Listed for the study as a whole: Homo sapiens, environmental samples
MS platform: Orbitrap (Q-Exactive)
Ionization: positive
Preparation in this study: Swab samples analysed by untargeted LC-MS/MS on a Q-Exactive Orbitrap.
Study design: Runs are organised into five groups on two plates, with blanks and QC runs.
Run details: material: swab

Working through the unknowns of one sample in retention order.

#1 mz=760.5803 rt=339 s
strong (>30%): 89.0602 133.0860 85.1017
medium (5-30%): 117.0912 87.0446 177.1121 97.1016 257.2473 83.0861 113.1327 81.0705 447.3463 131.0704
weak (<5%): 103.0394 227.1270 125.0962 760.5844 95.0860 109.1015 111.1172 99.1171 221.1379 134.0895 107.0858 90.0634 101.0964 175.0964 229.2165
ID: C38H82NO13+; most likely C38H78O13 as [M+NH4]+. No structure assigned. This scan alone may not settle the call.
Assigned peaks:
  m/z 81.0705 C6H9+
  m/z 83.0861 C6H11+
  m/z 85.1017 C6H13+
  m/z 87.0446 C4H7O2+
  m/z 89.0602 C4H9O2+
  m/z 95.0860 C7H11+
  m/z 97.1016 C7H13+
  m/z 99.1171 C7H15+
  m/z 103.0394 C4H7O3+
  m/z 109.1015 C8H13+
  m/z 111.1172 C8H15+
  m/z 113.1327 C8H17+
  m/z 117.0912 C6H13O2+
  m/z 125.0962 C8H13O+
  m/z 131.0704 C6H11O3+
  m/z 133.0860 C6H13O3+
  m/z 177.1121 C8H17O4+
  m/z 221.1379 C10H21O5+
  m/z 227.1270 C12H19O4+
  m/z 257.2473 C16H33O2+
  m/z 760.5844 C38H82NO13+ (precursor)
Structure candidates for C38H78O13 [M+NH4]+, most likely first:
  CCCCCCCCCCCCCCOCCOCCOCCOCCOCCOCCOCCOCCOCCOCCOCCOCCO: 0.28
  other: 0.72

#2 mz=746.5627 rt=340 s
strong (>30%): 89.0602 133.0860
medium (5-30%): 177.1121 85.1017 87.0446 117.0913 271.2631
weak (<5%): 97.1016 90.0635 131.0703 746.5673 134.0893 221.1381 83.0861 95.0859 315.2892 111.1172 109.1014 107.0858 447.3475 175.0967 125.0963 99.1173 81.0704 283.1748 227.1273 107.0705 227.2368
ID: [M+NH4]+ of C37H76O13; a weak lead is CCCCCCCCCCCCCOCCOCCOCCOCCOCCOCCOCCOCCOCCOCCOCCOCCO or something close to it.
Assigned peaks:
  m/z 85.1017 C6H13+
  m/z 87.0446 C4H7O2+
  m/z 89.0602 C4H9O2+
  m/z 97.1016 C7H13+
  m/z 117.0913 C6H13O2+
  m/z 131.0703 C6H11O3+
  m/z 133.0860 C6H13O3+
  m/z 177.1121 C8H17O4+
  m/z 271.2631 C17H35O2+
  m/z 746.5673 C37H80NO13+ (precursor)
Structure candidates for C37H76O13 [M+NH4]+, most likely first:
  CCCCCCCCCCCCCOCCOCCOCCOCCOCCOCCOCCOCCOCCOCCOCCOCCO: 0.37
  CC(C)CCCCCCCCCCOCCOCCOCCOCCOCCOCCOCCOCCOCCOCCOCCOCCO: 0.04
  other: 0.59

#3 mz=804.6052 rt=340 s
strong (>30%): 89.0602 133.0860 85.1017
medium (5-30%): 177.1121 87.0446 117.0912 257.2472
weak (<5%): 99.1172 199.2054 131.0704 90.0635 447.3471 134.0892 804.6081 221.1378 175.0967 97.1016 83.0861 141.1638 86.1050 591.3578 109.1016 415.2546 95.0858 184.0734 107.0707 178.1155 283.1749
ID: C40H86NO14+; most likely C40H82O14 as [M+NH4]+. No structure assigned. Class: Organooxygen compounds.
Assigned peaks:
  m/z 85.1017 C6H13+
  m/z 87.0446 C4H7O2+
  m/z 89.0602 C4H9O2+
  m/z 99.1172 C7H15+
  m/z 117.0912 C6H13O2+
  m/z 131.0704 C6H11O3+
  m/z 133.0860 C6H13O3+
  m/z 177.1121 C8H17O4+
  m/z 199.2054 C13H27O+
  m/z 257.2472 C16H33O2+
  m/z 804.6081 C40H86NO14+ (precursor)
Structure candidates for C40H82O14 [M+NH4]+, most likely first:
  CCCCCCCCCCOCC(C)OCC(C)OCC(C)OCC(C)OCCOCCOCCOCCOCCOCCOCCOCCOCCO (in silico): 0.22
  other: 0.78

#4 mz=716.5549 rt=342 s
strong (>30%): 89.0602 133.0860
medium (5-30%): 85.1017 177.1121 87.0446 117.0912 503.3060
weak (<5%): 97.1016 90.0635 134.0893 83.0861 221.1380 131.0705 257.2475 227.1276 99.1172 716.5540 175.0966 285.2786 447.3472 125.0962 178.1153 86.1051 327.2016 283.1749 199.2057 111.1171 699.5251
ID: [M+NH4]+ of C36H74O12; a weak lead is CCCCCCCCCCCCCCOCCOCCOCCOCCOCCOCCOCCOCCOCCOCCOCCO or something close to it. Class: Organooxygen compounds.
Assigned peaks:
  m/z 85.1017 C6H13+
  m/z 87.0446 C4H7O2+
  m/z 89.0602 C4H9O2+
  m/z 97.1016 C7H13+
  m/z 117.0912 C6H13O2+
  m/z 133.0860 C6H13O3+
  m/z 177.1121 C8H17O4+
  m/z 503.3060 C22H47O12+
  m/z 716.5540 C36H78NO12+ (precursor)
Structure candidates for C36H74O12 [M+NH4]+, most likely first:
  CCCCCCCCCCCCCCOCCOCCOCCOCCOCCOCCOCCOCCOCCOCCOCCO: 0.68
  other: 0.32

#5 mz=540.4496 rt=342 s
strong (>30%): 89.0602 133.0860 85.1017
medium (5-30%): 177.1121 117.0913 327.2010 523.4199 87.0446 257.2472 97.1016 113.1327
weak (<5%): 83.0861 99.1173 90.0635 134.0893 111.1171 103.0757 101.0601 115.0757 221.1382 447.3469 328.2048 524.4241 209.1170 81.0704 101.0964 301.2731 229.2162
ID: [M+NH4]+ of C28H58O8; a weak lead is CCCCCCCCCCCCCCOCCOCCOCCOCCOCCOCCOCCO or something close to it. Class: Organooxygen compounds.
Assigned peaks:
  m/z 83.0861 C6H11+
  m/z 85.1017 C6H13+
  m/z 87.0446 C4H7O2+
  m/z 97.1016 C7H13+
  m/z 99.1173 C7H15+
  m/z 111.1171 C8H15+
  m/z 113.1327 C8H17+
  m/z 117.0913 C6H13O2+
  m/z 257.2472 C16H33O2+
  m/z 327.2010 C14H31O8+
  m/z 523.4199 C28H59O8+ (NH3 lost)
Structure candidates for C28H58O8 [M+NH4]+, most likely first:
  CCCCCCCCCCCCCCOCCOCCOCCOCCOCCOCCOCCO: 0.51
  other: 0.49

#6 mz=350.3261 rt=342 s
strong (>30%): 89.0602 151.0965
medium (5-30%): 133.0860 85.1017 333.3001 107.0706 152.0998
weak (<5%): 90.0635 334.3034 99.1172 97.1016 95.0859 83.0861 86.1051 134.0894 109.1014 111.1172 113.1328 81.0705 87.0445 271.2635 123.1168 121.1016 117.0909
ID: [M+NH4]+ of C19H40O4; a weak lead is 2-[2-(2-tridecoxyethoxy)ethoxy]ethanol, CCCCCCCCCCCCCOCCOCCOCCO or something close to it. Class: Organooxygen compounds.
Assigned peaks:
  m/z 85.1017 C6H13+
  m/z 107.0706 C4H11O3+
  m/z 151.0965 C6H15O4+
  m/z 333.3001 C19H41O4+ (NH3 lost)
Structure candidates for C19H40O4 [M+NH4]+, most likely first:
  2-[2-(2-tridecoxyethoxy)ethoxy]ethanol, CCCCCCCCCCCCCOCCOCCOCCO: 0.56
  2-[2-[2-(11-methyldodecoxy)ethoxy]ethoxy]ethanol, CC(C)CCCCCCCCCCOCCOCCOCCO: 0.07
  other: 0.37

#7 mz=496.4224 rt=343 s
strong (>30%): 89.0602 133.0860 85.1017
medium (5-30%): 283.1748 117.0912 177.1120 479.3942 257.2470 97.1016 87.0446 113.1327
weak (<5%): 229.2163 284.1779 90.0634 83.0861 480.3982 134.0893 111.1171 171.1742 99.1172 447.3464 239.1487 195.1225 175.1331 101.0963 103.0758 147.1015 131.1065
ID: C26H58NO7+; most likely C26H54O7 as [M+NH4]+. No structure assigned. This scan alone may not settle the call.
Assigned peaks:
  m/z 83.0861 C6H11+
  m/z 85.1017 C6H13+
  m/z 87.0446 C4H7O2+
  m/z 97.1016 C7H13+
  m/z 111.1171 C8H15+
  m/z 113.1327 C8H17+
  m/z 117.0912 C6H13O2+
  m/z 229.2163 C14H29O2+
  m/z 257.2470 C16H33O2+
  m/z 283.1748 C12H27O7+
  m/z 479.3942 C26H55O7+ (NH3 lost)
Structure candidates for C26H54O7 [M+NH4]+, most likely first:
  3,6,9,12,15,18-Hexaoxadotriacontan-1-ol, CCCCCCCCCCCCCCOCCOCCOCCOCCOCCOCCO: 0.25
  CCCCCCCCCCCCC(C)OCCOCCOCCOCCOCCOCCO (in silico): 0.05
  other: 0.70

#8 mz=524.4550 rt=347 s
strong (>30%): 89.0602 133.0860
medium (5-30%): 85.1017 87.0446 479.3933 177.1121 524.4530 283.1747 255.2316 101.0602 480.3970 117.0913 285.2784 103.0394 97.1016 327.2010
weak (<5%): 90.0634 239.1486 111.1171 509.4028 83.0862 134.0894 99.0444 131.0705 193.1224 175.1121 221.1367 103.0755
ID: C28H62NO7+; most likely C28H58O7 as [M+NH4]+. No structure assigned.
Assigned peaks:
  m/z 83.0862 C6H11+
  m/z 85.1017 C6H13+
  m/z 87.0446 C4H7O2+
  m/z 97.1016 C7H13+
  m/z 101.0602 C5H9O2+
  m/z 103.0394 C4H7O3+
  m/z 111.1171 C8H15+
  m/z 117.0913 C6H13O2+
  m/z 239.1486 C10H23O6+
  m/z 255.2316 C16H31O2+
  m/z 283.1747 C12H27O7+
  m/z 285.2784 C18H37O2+
  m/z 479.3933 C26H55O7+ (C2H7N lost)
  m/z 524.4530 C28H62NO7+ (precursor)
Structure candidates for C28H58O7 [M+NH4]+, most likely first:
  CCCCCCCCCCCCCCCCOCCOCCOCCOCCOCCOCCO: 0.50
  other: 0.50

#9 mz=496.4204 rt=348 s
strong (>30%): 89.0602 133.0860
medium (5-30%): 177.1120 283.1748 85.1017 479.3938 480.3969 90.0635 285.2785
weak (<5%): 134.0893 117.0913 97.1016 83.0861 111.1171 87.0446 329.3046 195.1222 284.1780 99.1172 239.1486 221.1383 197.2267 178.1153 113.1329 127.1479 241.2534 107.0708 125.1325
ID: C26H58NO7+; most likely C26H54O7 as [M+NH4]+. No structure assigned.
Assigned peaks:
  m/z 85.1017 C6H13+
  m/z 117.0913 C6H13O2+
  m/z 283.1748 C12H27O7+
  m/z 479.3938 C26H55O7+ (NH3 lost)
Structure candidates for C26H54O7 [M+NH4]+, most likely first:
  3,6,9,12,15,18-Hexaoxadotriacontan-1-ol, CCCCCCCCCCCCCCOCCOCCOCCOCCOCCOCCO: 0.30
  CCCCCCCCCCCCC(C)OCCOCCOCCOCCOCCOCCO (in silico): 0.07
  other: 0.63

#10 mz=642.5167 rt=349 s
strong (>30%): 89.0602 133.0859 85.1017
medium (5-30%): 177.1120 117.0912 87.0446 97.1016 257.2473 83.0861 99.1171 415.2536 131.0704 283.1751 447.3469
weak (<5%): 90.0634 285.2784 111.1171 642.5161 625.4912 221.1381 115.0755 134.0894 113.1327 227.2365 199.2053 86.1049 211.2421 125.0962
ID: [M+NH4]+ of C33H68O10; a weak lead is CCCCCCCCCCCCCCCOCCOCCOCCOCCOCCOCCOCCOCCOCCO or something close to it. Class: Organooxygen compounds.
Assigned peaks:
  m/z 83.0861 C6H11+
  m/z 85.1017 C6H13+
  m/z 87.0446 C4H7O2+
  m/z 89.0602 C4H9O2+
  m/z 97.1016 C7H13+
  m/z 99.1171 C7H15+
  m/z 111.1171 C8H15+
  m/z 117.0912 C6H13O2+
  m/z 131.0704 C6H11O3+
  m/z 133.0859 C6H13O3+
  m/z 177.1120 C8H17O4+
  m/z 257.2473 C16H33O2+
  m/z 283.1751 C12H27O7+
  m/z 285.2784 C18H37O2+
  m/z 415.2536 C18H39O10+
  m/z 625.4912 C33H69O10+ (NH3 lost)
  m/z 642.5161 C33H72NO10+ (precursor)
Structure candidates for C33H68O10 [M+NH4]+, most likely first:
  CCCCCCCCCCCCCCCOCCOCCOCCOCCOCCOCCOCCOCCOCCO: 0.51
  other: 0.49

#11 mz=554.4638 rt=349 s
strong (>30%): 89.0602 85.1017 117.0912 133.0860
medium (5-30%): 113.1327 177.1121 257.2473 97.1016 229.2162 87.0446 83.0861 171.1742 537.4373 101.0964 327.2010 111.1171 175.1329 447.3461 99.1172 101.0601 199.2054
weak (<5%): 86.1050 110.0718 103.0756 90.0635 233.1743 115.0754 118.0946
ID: [M+NH4]+ of C29H60O8; a weak lead is CCCCCCCCCCCCCCCOCCOCCOCCOCCOCCOCCOCCO or something close to it. Class: Organooxygen compounds.
Assigned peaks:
  m/z 83.0861 C6H11+
  m/z 85.1017 C6H13+
  m/z 87.0446 C4H7O2+
  m/z 97.1016 C7H13+
  m/z 99.1172 C7H15+
  m/z 101.0601 C5H9O2+
  m/z 101.0964 C6H13O+
  m/z 103.0756 C5H11O2+
  m/z 111.1171 C8H15+
  m/z 113.1327 C8H17+
  m/z 115.0754 C6H11O2+
  m/z 117.0912 C6H13O2+
  m/z 171.1742 C11H23O+
  m/z 175.1329 C9H19O3+
  m/z 199.2054 C13H27O+
  m/z 229.2162 C14H29O2+
  m/z 233.1743 C12H25O4+
  m/z 257.2473 C16H33O2+
  m/z 327.2010 C14H31O8+
  m/z 537.4373 C29H61O8+ (NH3 lost)

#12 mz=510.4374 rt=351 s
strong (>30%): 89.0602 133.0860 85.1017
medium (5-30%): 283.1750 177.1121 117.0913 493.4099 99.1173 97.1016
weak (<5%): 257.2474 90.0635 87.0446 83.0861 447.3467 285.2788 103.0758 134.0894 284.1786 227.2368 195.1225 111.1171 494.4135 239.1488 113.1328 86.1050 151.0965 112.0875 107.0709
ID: [M+NH4]+ of C27H56O7; a weak lead is CCCCCCCCCCCCCCCOCCOCCOCCOCCOCCOCCO or something close to it. Class: Organooxygen compounds.
Assigned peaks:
  m/z 83.0861 C6H11+
  m/z 85.1017 C6H13+
  m/z 87.0446 C4H7O2+
  m/z 97.1016 C7H13+
  m/z 99.1173 C7H15+
  m/z 103.0758 C5H11O2+
  m/z 117.0913 C6H13O2+
  m/z 257.2474 C16H33O2+
  m/z 283.1750 C12H27O7+
  m/z 493.4099 C27H57O7+ (NH3 lost)
Structure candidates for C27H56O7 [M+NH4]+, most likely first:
  CCCCCCCCCCCCCCCOCCOCCOCCOCCOCCOCCO: 0.50
  other: 0.50

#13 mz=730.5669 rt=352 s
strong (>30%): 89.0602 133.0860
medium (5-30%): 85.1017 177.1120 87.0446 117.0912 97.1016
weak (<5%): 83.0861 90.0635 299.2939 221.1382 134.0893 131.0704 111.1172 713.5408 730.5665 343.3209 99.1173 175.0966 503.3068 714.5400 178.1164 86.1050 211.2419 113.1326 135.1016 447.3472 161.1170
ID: [M+NH4]+ of C37H76O12; a weak lead is CCCCCCCCCCCCCCCOCCOCCOCCOCCOCCOCCOCCOCCOCCOCCOCCO or something close to it. Class: Organooxygen compounds.
Assigned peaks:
  m/z 83.0861 C6H11+
  m/z 85.1017 C6H13+
  m/z 87.0446 C4H7O2+
  m/z 89.0602 C4H9O2+
  m/z 97.1016 C7H13+
  m/z 117.0912 C6H13O2+
  m/z 133.0860 C6H13O3+
  m/z 177.1120 C8H17O4+
  m/z 299.2939 C19H39O2+
  m/z 730.5665 C37H80NO12+ (precursor)
Structure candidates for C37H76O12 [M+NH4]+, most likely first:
  CCCCCCCCCCCCCCCOCCOCCOCCOCCOCCOCCOCCOCCOCCOCCOCCO: 0.41
  other: 0.59

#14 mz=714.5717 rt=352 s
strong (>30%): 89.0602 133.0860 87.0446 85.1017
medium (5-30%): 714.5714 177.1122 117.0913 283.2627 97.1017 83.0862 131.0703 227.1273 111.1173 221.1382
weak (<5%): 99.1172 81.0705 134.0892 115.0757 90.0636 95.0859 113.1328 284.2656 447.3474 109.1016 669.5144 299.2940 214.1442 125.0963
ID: [M+NH4]+ of C37H76O11; a weak lead is CCCCCCCCCCCCCCCCCOCCOCCOCCOCCOCCOCCOCCOCCOCCOCCO or something close to it. Class: Organooxygen compounds.
Assigned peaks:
  m/z 81.0705 C6H9+
  m/z 83.0862 C6H11+
  m/z 85.1017 C6H13+
  m/z 87.0446 C4H7O2+
  m/z 95.0859 C7H11+
  m/z 97.1017 C7H13+
  m/z 99.1172 C7H15+
  m/z 109.1016 C8H13+
  m/z 111.1173 C8H15+
  m/z 113.1328 C8H17+
  m/z 115.0757 C6H11O2+
  m/z 117.0913 C6H13O2+
  m/z 131.0703 C6H11O3+
  m/z 227.1273 C12H19O4+
  m/z 283.2627 C18H35O2+
  m/z 669.5144 C35H73O11+ (C2H7N lost)
  m/z 714.5714 C37H80NO11+ (precursor)
Structure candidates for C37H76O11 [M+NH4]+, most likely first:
  CCCCCCCCCCCCCCCCCOCCOCCOCCOCCOCCOCCOCCOCCOCCOCCO: 0.38
  CCCCCCCCCCCCCCCOCCOCCOCCOCCOCCOCCOCCOCCOCCOCCOCC: 0.07
  other: 0.55

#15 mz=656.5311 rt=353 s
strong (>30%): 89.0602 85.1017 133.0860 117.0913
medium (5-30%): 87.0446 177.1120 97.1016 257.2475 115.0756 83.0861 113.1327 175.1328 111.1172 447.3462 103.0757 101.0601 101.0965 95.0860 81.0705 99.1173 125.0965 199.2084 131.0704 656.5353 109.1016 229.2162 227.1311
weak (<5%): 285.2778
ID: C34H74NO10+; most likely C34H70O10 as [M+NH4]+. No structure assigned. Class: Organooxygen compounds. This scan alone may not settle the call.
Assigned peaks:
  m/z 81.0705 C6H9+
  m/z 83.0861 C6H11+
  m/z 85.1017 C6H13+
  m/z 87.0446 C4H7O2+
  m/z 95.0860 C7H11+
  m/z 97.1016 C7H13+
  m/z 99.1173 C7H15+
  m/z 101.0601 C5H9O2+
  m/z 101.0965 C6H13O+
  m/z 103.0757 C5H11O2+
  m/z 109.1016 C8H13+
  m/z 111.1172 C8H15+
  m/z 113.1327 C8H17+
  m/z 115.0756 C6H11O2+
  m/z 117.0913 C6H13O2+
  m/z 125.0965 C8H13O+
  m/z 131.0704 C6H11O3+
  m/z 175.1328 C9H19O3+
  m/z 229.2162 C14H29O2+
  m/z 257.2475 C16H33O2+
  m/z 285.2778 C18H37O2+
  m/z 656.5353 C34H74NO10+ (precursor)
Structure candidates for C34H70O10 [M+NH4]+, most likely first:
  CCCCCCCCCCCCCCCCOCCOCCOCCOCCOCCOCCOCCOCCOCCO: 0.37
  other: 0.63

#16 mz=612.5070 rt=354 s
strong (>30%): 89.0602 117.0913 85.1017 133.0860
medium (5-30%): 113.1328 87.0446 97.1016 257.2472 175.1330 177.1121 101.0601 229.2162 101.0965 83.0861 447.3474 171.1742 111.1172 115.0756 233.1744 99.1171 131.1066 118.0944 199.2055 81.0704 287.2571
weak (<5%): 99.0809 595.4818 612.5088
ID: [M+NH4]+ of C32H66O9; a weak lead is CCCCCCCCCCCCCCCCOCCOCCOCCOCCOCCOCCOCCOCCO or something close to it. Class: Organooxygen compounds.
Assigned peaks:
  m/z 81.0704 C6H9+
  m/z 83.0861 C6H11+
  m/z 85.1017 C6H13+
  m/z 87.0446 C4H7O2+
  m/z 97.1016 C7H13+
  m/z 99.0809 C6H11O+
  m/z 99.1171 C7H15+
  m/z 101.0601 C5H9O2+
  m/z 101.0965 C6H13O+
  m/z 111.1172 C8H15+
  m/z 113.1328 C8H17+
  m/z 115.0756 C6H11O2+
  m/z 117.0913 C6H13O2+
  m/z 131.1066 C7H15O2+
  m/z 171.1742 C11H23O+
  m/z 175.1330 C9H19O3+
  m/z 199.2055 C13H27O+
  m/z 229.2162 C14H29O2+
  m/z 233.1744 C12H25O4+
  m/z 257.2472 C16H33O2+
  m/z 287.2571 C17H35O3+
  m/z 612.5088 C32H70NO9+ (precursor)
Structure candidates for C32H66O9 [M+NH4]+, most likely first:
  CCCCCCCCCCCCOCC(C)OCC(C)OCC(C)OCC(C)OCCOCCOCCOCCO: 0.05
  CCCCCCCCCCCCCCCCOCCOCCOCCOCCOCCOCCOCCOCCO: 0.04
  CCCCCCCCCCCOCC(C)OCC(C)OCC(C)OCC(C)OCC(C)OCCOCCOCCO (in silico): 0.03
  other: 0.88

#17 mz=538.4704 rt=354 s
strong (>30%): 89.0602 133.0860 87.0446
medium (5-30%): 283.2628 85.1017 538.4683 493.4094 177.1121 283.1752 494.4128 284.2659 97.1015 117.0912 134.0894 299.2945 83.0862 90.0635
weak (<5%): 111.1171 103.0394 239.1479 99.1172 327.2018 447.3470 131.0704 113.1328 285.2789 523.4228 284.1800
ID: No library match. Formula: undetermined. Low-mass fragments fit 133.0860 C6H13O3+, 117.0912 C6H13O2+, 97.1015 C7H13+, 89.0602 C4H9O2+, 87.0446 C4H7O2+, 85.1017 C6H13+, 83.0862 C6H11+. Often a marker: 133.0860 (polyethylene glycol unit), 89.0602 (polyethylene glycol unit); isomers are possible.

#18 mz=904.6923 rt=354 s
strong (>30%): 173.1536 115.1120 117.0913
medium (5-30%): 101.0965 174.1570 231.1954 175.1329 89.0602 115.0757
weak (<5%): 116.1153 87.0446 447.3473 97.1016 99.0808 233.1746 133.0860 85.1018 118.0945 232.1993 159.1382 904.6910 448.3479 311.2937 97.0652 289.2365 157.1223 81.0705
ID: Tentative composition C46H98NO15+. Class: Organooxygen compounds.
Assigned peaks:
  m/z 87.0446 C4H7O2+
  m/z 89.0602 C4H9O2+
  m/z 101.0965 C6H13O+
  m/z 115.0757 C6H11O2+
  m/z 115.1120 C7H15O+
  m/z 117.0913 C6H13O2+
  m/z 173.1536 C10H21O2+
  m/z 175.1329 C9H19O3+
  m/z 231.1954 C13H27O3+
  m/z 447.3473 C28H47O4+
  m/z 904.6910 C46H98NO15+ (precursor)
Structure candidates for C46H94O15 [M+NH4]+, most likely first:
  CCCCOCC(C)OCC(C)OCC(C)OCC(C)OCC(C)OCC(C)OCC(C)OCC(C)OCC(C)OCC(C)OCC(C)OCC(C)OCC(C)OCC(C)O: 0.43
  CCCCOC(C)COC(C)COC(C)COC(C)COC(C)COC(C)COC(C)COC(C)COC(C)COC(C)COC(C)COC(C)COC(C)COC(C)CO: 0.09
  other: 0.48

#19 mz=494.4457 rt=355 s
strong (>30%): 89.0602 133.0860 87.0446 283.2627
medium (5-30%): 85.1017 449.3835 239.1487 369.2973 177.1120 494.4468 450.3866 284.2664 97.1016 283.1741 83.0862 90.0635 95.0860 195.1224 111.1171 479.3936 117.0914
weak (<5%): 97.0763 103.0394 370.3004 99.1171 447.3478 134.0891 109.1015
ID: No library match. Formula: undetermined. Low-mass fragments fit 133.0860 C6H13O3+, 117.0914 C6H13O2+, 111.1171 C8H15+, 97.1016 C7H13+, 95.0860 C7H11+, 89.0602 C4H9O2+, 87.0446 C4H7O2+, 85.1017 C6H13+, 83.0862 C6H11+. Often a marker: 133.0860 (polyethylene glycol unit), 89.0602 (polyethylene glycol unit); isomers are possible.
